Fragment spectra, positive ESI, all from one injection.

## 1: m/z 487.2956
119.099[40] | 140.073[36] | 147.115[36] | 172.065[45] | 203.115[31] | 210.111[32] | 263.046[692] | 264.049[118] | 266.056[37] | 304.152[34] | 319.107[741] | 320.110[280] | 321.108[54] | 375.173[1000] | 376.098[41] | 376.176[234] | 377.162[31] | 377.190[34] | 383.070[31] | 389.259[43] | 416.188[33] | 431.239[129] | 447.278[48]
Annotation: [M+H]+ of C29H43O4P; best candidate, uncertain: CC(C)(C)c1cc2c(c(C(C)(C)C)c1)OP(=O)(O)Oc1c(cc(C(C)(C)C)cc1C(C)(C)C)C2. tR 407 s.
Peak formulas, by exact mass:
- 431.239 C25H36O4P+ loss of C4H8
- 375.173 C21H28O4P+ loss of C8H16
- 263.046 C13H12O4P+
Candidates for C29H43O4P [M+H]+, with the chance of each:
- CC(C)(C)c1cc2c(c(C(C)(C)C)c1)OP(=O)(O)Oc1c(cc(C(C)(C)C)cc1C(C)(C)C)C2, p=56%
- something else, p=44%

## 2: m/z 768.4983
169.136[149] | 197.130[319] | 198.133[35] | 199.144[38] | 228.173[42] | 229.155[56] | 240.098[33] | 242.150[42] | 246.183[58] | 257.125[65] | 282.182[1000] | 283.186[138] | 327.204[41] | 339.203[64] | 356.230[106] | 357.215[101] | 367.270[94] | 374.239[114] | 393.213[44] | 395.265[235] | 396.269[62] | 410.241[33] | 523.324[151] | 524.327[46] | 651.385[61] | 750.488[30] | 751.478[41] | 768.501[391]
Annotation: Ion formula probably C36H66N9O9+. tR 391 s.
Peak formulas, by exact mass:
- 768.501 precursor
- 751.478 C36H63N8O9+ loss of NH3
- 651.385 C30H51N8O8+ loss of C6H15NO
- 246.183 C11H24N3O3+
- 197.130 C10H17N2O2+

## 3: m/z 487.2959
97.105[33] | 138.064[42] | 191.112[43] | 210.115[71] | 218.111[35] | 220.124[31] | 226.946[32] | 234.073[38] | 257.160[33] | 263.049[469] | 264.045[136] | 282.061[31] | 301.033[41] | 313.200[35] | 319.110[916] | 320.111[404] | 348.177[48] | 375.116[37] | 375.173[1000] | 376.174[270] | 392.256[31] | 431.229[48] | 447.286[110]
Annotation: [M+H]+ of C29H43O4P; best candidate, uncertain: CC(C)(C)c1cc2c(c(C(C)(C)C)c1)OP(=O)(O)Oc1c(cc(C(C)(C)C)cc1C(C)(C)C)C2. tR 410 s.
Peak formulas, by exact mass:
- 375.173 C21H28O4P+ loss of C8H16
- 319.110 C17H20O4P+ loss of C12H24
Candidates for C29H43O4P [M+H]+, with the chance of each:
- CC(C)(C)c1cc2c(c(C(C)(C)C)c1)OP(=O)(O)Oc1c(cc(C(C)(C)C)cc1C(C)(C)C)C2, p=56%
- something else, p=44%

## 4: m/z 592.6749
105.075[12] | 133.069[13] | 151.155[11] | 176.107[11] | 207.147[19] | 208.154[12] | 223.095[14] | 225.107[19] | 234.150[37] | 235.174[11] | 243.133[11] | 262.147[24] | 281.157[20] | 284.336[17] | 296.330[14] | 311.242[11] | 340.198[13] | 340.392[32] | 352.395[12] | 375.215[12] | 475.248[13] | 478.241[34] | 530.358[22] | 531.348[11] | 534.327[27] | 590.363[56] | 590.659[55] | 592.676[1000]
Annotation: Ion formula probably C41H86N+. A better scan would help confirm this. tR 451 s.

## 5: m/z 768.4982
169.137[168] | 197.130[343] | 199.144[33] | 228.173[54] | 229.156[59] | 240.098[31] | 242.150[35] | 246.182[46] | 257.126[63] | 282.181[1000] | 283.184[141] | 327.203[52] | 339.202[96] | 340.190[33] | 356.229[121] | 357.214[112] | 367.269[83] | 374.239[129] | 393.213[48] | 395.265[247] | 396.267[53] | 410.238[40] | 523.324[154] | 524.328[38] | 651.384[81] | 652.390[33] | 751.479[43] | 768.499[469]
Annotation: Ion formula probably C36H66N9O9+. tR 392 s.
Peak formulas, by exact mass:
- 768.499 precursor
- 751.479 C36H63N8O9+ loss of NH3
- 651.384 C30H51N8O8+ loss of C6H15NO
- 246.182 C11H24N3O3+
- 229.156 C11H21N2O3+
- 228.173 C11H22N3O2+
- 197.130 C10H17N2O2+

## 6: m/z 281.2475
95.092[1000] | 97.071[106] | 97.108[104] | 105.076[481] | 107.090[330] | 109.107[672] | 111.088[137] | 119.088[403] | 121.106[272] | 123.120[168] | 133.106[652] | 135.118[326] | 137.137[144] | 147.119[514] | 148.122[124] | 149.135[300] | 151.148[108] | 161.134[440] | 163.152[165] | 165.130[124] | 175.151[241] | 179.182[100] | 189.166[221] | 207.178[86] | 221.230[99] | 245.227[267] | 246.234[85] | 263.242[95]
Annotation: Ion formula probably C18H33O2+. A better scan would help confirm this. Much of the strong signal is not assigned to this ion. tR 445 s.

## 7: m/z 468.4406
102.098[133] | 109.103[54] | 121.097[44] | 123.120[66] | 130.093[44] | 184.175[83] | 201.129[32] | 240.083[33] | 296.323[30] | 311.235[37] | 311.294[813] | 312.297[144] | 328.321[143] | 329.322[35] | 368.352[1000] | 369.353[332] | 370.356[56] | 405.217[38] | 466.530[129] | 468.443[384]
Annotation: Composition C29H58NO3+; not identified further. A better scan would help confirm this. tR 442 s.

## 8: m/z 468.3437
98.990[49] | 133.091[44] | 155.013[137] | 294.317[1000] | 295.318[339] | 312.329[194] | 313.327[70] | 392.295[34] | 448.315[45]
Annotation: Likely the lipid LPE O-18:0 (C23H50NO6P, [M+H]+). tR 401 s.
Peak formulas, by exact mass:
- 312.329 C20H42NO+ loss of C3H9O5P
- 294.317 C20H40N+ loss of C3H11O6P

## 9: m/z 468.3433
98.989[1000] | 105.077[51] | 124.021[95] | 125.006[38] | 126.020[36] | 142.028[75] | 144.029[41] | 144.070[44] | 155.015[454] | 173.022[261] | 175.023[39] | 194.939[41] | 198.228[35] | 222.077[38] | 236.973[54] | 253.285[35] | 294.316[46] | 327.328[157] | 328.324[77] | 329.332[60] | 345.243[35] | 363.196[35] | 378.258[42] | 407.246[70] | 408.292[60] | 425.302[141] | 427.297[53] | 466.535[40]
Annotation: Composition C23H51NO6P+; not identified further. Much of the strong signal is not assigned to this ion. tR 399 s.

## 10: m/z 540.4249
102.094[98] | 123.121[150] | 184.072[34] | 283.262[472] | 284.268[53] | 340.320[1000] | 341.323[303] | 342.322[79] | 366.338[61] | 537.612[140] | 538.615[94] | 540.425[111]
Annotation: Composition C31H58NO6+; not identified further. A better scan would help confirm this. tR 410 s.

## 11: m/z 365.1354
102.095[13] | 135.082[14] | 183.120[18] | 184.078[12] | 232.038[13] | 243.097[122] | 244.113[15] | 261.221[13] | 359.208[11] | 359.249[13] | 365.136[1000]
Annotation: Ion formula probably C20H22NaO5+. A better scan would help confirm this. tR 377 s.

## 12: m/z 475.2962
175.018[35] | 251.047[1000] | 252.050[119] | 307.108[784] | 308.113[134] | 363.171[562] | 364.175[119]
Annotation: Composition C28H44O4P+; not identified further. A better scan would help confirm this. tR 420 s.

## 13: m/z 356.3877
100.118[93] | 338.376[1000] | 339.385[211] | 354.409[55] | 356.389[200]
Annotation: Composition C23H50NO+; not identified further. A better scan would help confirm this. tR 430 s.

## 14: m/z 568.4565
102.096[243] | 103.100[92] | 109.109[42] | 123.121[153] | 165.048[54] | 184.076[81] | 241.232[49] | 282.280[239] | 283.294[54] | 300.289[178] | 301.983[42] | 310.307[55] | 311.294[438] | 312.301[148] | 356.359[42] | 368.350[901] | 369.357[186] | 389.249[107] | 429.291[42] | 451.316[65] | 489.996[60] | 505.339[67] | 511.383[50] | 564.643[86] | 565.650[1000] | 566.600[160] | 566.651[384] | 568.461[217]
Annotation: Ion formula probably C33H62NO6+. A better scan would help confirm this. tR 447 s.

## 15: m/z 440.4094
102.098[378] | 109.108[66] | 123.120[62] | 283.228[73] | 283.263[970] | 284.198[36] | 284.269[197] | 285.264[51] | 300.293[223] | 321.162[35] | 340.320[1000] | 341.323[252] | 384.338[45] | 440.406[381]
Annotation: Ion formula probably C27H54NO3+. A better scan would help confirm this. tR 405 s.

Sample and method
Organism or sample type: Trachymyrmex septentrionalis
MS platform: impact
Sample metadata: material: ant; treatment: Trichoderma sp. JKS1921; extract: dichloromethane-methanol 2:1
Data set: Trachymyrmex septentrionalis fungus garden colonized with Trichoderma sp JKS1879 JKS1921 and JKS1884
Tags: Fungus garden, Trichoderma
Repository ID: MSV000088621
